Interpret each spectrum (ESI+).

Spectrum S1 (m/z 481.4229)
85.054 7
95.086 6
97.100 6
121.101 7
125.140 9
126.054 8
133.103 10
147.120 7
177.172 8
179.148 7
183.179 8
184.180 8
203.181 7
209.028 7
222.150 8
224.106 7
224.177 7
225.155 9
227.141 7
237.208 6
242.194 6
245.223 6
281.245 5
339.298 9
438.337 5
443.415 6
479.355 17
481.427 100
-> Tentative composition C30H57O4+. This ion alone may not settle the call. Observed at 518 s.

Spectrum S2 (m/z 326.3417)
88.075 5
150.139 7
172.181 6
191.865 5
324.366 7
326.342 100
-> C21H44NO+; most likely C21H43NO as [M+H]+. No structure assigned. A better scan would help confirm this. Observed at 519 s.

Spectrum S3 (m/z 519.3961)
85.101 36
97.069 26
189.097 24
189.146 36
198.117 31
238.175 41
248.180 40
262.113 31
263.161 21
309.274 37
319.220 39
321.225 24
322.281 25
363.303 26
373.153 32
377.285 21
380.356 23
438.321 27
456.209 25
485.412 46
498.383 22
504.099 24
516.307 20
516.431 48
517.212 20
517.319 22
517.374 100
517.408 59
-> Tentative composition C30H56NaO5+. This ion alone may not settle the call. Much of the strong signal is not assigned to this ion. Observed at 520 s.

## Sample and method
Organism: Homo sapiens
Acquired on: maXis
Material: skin swab
Method: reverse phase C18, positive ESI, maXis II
Treatment: decomposition of donor body outdoors
Extract: 80% methanol
Clinical group: deceased
Data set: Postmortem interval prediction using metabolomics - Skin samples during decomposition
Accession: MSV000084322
